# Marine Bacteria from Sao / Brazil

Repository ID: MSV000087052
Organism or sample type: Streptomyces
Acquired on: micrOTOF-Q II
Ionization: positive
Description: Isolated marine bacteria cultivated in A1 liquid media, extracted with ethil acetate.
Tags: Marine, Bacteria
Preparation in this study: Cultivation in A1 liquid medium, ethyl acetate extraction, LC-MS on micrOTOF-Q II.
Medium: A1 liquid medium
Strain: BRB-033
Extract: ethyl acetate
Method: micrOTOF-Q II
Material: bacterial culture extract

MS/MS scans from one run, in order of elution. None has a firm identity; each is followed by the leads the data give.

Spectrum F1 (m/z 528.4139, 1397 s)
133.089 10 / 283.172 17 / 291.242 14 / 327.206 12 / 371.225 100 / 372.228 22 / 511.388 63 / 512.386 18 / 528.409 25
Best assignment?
Ion formula probably C26H58NO9+. This spectrum alone may not be enough to confirm it.
Ranked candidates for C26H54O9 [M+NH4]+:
CCCCCCCCCCOCCOCCOCCOCCOCCOCCOCCOCCO, p=0.31
not listed, p=0.69
Peaks:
m/z 528.409 precursor
m/z 371.225 C16H35O9+
m/z 283.172 C12H27O7+

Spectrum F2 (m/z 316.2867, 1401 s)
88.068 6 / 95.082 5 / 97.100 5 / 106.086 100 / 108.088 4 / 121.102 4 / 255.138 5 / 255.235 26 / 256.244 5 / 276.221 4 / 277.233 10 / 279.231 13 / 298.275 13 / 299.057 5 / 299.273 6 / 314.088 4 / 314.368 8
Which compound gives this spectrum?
Likely formula C18H37NO3 ([M+H]+, ion C18H38NO3+).
Ranked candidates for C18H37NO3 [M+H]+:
N,N-bis(2-hydroxyethyl)tetradecanamide, CCCCCCCCCCCCCC(=O)N(CCO)CCO, p=0.14
not listed, p=0.86
Peaks:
m/z 298.275 C18H36NO2+ (loss of H2O)
m/z 121.102 C9H13+
m/z 106.086 C4H12NO2+
m/z 97.100 C7H13+

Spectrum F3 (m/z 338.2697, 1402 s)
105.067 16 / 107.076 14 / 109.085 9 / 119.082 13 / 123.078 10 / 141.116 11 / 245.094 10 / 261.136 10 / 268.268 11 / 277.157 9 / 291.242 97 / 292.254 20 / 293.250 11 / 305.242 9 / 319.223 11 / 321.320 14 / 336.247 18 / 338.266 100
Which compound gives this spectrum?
Composition C18H37NNaO3+; not identified further. Another ion of the same compound would help confirm this. Some main peaks are unassigned, so the spectrum may be mixed.

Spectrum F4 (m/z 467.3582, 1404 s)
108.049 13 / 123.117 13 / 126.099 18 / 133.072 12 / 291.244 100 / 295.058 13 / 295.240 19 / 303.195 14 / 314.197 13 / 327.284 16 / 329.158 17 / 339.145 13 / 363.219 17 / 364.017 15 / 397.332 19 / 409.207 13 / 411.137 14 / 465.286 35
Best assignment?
Composition C24H51O8+; not identified further. Another ion of the same compound would help confirm this. Some main peaks are unassigned, so the spectrum may be mixed.

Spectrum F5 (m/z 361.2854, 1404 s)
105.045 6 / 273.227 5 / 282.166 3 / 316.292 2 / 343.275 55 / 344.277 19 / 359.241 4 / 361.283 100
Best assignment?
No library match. Ranked ion formulas (unconfirmed): C22H37N2O2+ (54% of fragment height). The first would be C22H36N2O2 as [M+H]+. Assuming C22H37N2O2+: assigned ions: 343.275 C22H35N2O+, 105.045 C6H5N2+.

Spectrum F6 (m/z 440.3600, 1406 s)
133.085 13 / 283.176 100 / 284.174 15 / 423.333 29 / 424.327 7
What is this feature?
Likely formula C22H46O7 ([M+NH4]+, ion C22H50NO7+).
Ranked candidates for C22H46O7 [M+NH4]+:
CCCCCCCCCCOCCOCCOCCOCCOCCOCCO, p=0.24
CCCCCCCCC(C)OCCOCCOCCOCCOCCOCCO (in silico), p=0.03
not listed, p=0.73
Peaks:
m/z 424.327 C21H46NO7+ (loss of CH4)
m/z 423.333 C22H47O7+ (loss of NH3)
m/z 283.176 C12H27O7+
m/z 133.085 C6H13O3+

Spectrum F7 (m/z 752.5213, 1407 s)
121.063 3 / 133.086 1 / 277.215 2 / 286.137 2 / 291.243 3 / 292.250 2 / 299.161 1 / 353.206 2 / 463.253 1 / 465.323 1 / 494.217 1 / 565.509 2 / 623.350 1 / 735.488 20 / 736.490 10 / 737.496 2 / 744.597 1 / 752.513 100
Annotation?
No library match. Ranked ion formulas (unconfirmed): C42H75NO8P+ (89% of fragment height). Precursor loses NH3 to 735.488.

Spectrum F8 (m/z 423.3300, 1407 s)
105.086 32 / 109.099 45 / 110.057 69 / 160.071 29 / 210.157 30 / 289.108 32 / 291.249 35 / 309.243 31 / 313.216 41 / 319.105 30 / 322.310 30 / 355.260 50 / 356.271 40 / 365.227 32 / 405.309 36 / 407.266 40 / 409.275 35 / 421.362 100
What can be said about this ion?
Ion formula probably C22H47O7+. Another ion of the same compound would help confirm this.

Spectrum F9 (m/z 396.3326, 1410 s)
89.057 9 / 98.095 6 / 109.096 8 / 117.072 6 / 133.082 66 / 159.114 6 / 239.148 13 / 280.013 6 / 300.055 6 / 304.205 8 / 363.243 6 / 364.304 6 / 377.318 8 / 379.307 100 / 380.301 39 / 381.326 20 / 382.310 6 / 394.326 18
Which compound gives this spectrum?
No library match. No formula scored well. Fragments with one fitting formula: 98.095 C6H12N+.

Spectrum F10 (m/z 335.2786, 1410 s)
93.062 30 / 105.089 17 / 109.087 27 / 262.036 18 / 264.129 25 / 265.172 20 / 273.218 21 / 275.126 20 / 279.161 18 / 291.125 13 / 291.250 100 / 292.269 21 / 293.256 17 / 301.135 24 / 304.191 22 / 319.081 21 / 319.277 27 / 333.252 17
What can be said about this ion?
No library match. No formula scored well. Precursor loses HNCO to 292.269. Fragments with one fitting formula: 105.089 C5H13O2+.

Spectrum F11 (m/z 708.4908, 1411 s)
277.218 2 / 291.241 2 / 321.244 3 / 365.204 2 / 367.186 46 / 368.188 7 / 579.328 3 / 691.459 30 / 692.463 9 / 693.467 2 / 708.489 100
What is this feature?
Ion formula probably C36H70NO12+. This spectrum alone may not be enough to confirm it.
Ranked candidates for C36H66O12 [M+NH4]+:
Octoxynol-11, CC(C)(C)CC(C)(C)c1ccc(OCCOCCOCCOCCOCCOCCOCCOCCOCCOCCOCCO)cc1, p=0.20
CCCCCCCCc1ccc(OCCOCCOCCOCCOCCOCCOCCOCCOCCOCCOCCO)cc1, p=0.09
not listed, p=0.71
Peaks:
m/z 708.489 precursor
m/z 691.459 C36H67O12+ (loss of NH3)
m/z 579.328 C28H51O12+
m/z 367.186 C23H27O4+
m/z 277.218 C18H29O2+

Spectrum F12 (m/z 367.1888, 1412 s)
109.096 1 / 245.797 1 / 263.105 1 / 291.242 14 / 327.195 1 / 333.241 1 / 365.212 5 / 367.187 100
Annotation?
Ion formula probably C21H28NaO4+. Another ion of the same compound would help confirm this.

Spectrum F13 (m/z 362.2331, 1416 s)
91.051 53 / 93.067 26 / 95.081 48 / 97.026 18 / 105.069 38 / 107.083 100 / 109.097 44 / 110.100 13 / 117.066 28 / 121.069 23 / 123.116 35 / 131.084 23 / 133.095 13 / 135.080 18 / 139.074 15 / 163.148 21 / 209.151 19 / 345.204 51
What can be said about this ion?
Ion formula probably C21H32NO4+.
Peaks:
m/z 345.204 C21H29O4+ (loss of NH3)
m/z 209.151 C13H21O2+
m/z 163.148 C12H19+
m/z 139.074 C8H11O2+
m/z 135.080 C9H11O+
m/z 131.084 C10H11+
m/z 123.116 C9H15+
m/z 107.083 C8H11+
m/z 105.069 C8H9+

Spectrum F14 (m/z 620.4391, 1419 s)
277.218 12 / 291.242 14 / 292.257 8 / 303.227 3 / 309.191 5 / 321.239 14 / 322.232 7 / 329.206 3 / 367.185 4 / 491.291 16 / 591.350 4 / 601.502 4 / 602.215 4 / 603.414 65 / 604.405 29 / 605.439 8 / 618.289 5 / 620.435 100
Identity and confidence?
Ion formula probably C32H62NO10+. A better scan would help confirm this.
Peaks:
m/z 620.435 precursor
m/z 604.405 C31H58NO10+ (loss of CH4)
m/z 603.414 C32H59O10+ (loss of NH3)
m/z 329.206 C21H29O3+
m/z 321.239 C20H33O3+
m/z 309.191 C14H29O7+
m/z 277.218 C18H29O2+

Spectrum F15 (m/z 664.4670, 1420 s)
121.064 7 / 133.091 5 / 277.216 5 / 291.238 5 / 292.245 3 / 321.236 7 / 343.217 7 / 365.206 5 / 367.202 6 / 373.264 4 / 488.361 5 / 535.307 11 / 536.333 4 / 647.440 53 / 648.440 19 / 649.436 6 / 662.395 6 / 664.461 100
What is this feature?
Likely formula C34H62O11 ([M+NH4]+, ion C34H66NO11+). A better scan would help confirm this.
Ranked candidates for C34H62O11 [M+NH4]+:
Oxtoxynol-10, CC(C)(C)CC(C)(C)c1ccc(OCCOCCOCCOCCOCCOCCOCCOCCOCCOCCO)cc1, p=0.39
CCCCCC(C)(C)c1ccc(OCCOCCOCCOCCOCCOCCOCCOCCOCCOCCO)cc1, p=0.06
CCCCCCCCc1ccc(OCCOCCOCCOCCOCCOCCOCCOCCOCCOCCO)cc1, p=0.04
CCCCCCCCc1ccccc1OCCOCCOCCOCCOCCOCCOCCOCCOCCOCCO, p=0.03
not listed, p=0.48
Peaks:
m/z 664.461 precursor
m/z 647.440 C34H63O11+ (loss of NH3)
m/z 535.307 C26H47O11+
m/z 488.361 C26H50NO7+
m/z 365.206 C24H29O3+
m/z 292.245 C15H34NO4+
m/z 277.216 C18H29O2+
m/z 121.064 C8H9O+

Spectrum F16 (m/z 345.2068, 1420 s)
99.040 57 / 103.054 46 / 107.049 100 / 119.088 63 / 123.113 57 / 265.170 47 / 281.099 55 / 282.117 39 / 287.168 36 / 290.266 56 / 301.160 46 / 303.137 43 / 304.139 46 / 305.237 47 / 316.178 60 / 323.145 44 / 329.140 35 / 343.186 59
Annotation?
Ion formula probably C21H29O4+. Some main peaks are unassigned, so the spectrum may be mixed.

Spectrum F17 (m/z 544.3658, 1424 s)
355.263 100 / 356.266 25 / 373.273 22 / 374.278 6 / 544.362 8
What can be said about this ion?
Likely formula C32H46O6 ([M+NH4]+, ion C32H50NO6+).
Peaks:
m/z 544.362 precursor
m/z 373.273 C24H37O3+
m/z 355.263 C24H35O2+

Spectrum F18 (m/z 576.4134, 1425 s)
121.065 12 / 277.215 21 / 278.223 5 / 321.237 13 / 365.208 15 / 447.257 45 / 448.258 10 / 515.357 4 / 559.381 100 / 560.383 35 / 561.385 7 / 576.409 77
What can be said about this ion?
[M+NH4]+ of C30H54O9; best candidate, uncertain: Anapoe-X-114, CC(C)(C)CC(C)(C)c1ccc(OCCOCCOCCOCCOCCOCCOCCOCCO)cc1.
Ranked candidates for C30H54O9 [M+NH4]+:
Anapoe-X-114, CC(C)(C)CC(C)(C)c1ccc(OCCOCCOCCOCCOCCOCCOCCOCCO)cc1, p=0.61
not listed, p=0.39
Peaks:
m/z 576.409 precursor
m/z 559.381 C30H55O9+ (loss of NH3)
m/z 515.357 C28H51O8+ (loss of C2H7NO)
m/z 447.257 C22H39O9+
m/z 277.215 C18H29O2+
m/z 121.065 C8H9O+

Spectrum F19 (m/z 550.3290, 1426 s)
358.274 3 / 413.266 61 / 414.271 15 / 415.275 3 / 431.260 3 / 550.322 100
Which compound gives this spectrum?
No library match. Ranked ion formulas (unconfirmed): C30H49NO6P+ (86% of fragment height).

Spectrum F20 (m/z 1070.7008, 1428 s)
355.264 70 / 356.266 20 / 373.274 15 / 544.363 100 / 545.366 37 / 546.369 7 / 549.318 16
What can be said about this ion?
Ion formula probably C64H96NO12+. Another ion of the same compound would help confirm this. Some main peaks are unassigned, so the spectrum may be mixed.

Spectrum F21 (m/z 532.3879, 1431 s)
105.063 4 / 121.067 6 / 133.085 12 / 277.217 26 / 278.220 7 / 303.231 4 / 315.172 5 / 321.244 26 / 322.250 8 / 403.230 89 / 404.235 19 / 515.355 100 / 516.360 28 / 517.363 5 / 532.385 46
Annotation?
[M+NH4]+ of C28H50O8; best candidate, uncertain: CC(C)(C)CC(C)(C)c1ccc(OCCOCCOCCOCCOCCOCCOCCO)cc1. Class: Benzene and substituted derivatives.
Ranked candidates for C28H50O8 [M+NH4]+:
CC(C)(C)CC(C)(C)c1ccc(OCCOCCOCCOCCOCCOCCOCCO)cc1, p=0.62
CCCCCC(C)(C)c1ccc(OCCOCCOCCOCCOCCOCCOCCO)cc1, p=0.03
not listed, p=0.35
Peaks:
m/z 532.385 precursor
m/z 515.355 C28H51O8+ (loss of NH3)
m/z 403.230 C20H35O8+
m/z 277.217 C18H29O2+

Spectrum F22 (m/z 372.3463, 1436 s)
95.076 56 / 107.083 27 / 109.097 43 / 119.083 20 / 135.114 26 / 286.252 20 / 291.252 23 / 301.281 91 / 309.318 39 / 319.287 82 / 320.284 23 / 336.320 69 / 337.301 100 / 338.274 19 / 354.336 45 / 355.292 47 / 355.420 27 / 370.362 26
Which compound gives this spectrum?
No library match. No formula scored well. Precursor loses 2 H2O to 336.320.

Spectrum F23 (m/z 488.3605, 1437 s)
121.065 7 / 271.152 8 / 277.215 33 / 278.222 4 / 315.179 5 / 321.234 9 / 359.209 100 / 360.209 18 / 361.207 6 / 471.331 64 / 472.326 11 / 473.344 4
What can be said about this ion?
[M+NH4]+ of C26H46O7, probably CC(C)(C)CC(C)(C)c1ccc(OCCOCCOCCOCCOCCOCCO)cc1.
Ranked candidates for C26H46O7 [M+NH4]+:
CC(C)(C)CC(C)(C)c1ccc(OCCOCCOCCOCCOCCOCCO)cc1, p=0.73
not listed, p=0.27
Peaks:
m/z 472.326 C25H46NO7+ (loss of CH4)
m/z 471.331 C26H47O7+ (loss of NH3)
m/z 359.209 C18H31O7+ (*c1ccc(OCCOCCOCCOCCOCCOCCO)cc1)
m/z 315.179 C16H27O6+
m/z 271.152 C14H23O5+
m/z 121.065 C8H9O+

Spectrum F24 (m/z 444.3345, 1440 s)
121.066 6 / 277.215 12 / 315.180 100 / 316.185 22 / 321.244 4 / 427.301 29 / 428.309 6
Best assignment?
[M+NH4]+ of C24H42O6, probably CC(C)(C)CC(C)(C)c1ccc(OCCOCCOCCOCCOCCO)cc1.
Ranked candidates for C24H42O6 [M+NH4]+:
CC(C)(C)CC(C)(C)c1ccc(OCCOCCOCCOCCOCCO)cc1, p=0.73
not listed, p=0.27
Peaks:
m/z 427.301 C24H43O6+ (loss of NH3)
m/z 315.180 C16H27O6+ (*c1ccc(OCCOCCOCCOCCOCCO)cc1)

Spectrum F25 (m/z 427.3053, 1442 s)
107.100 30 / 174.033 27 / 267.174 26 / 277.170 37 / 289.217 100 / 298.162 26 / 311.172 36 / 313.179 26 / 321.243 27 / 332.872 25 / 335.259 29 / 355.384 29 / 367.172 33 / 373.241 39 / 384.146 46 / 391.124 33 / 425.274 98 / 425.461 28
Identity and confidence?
Ion formula probably C24H43O6+. Another ion of the same compound would help confirm this. Some main peaks are unassigned, so the spectrum may be mixed.
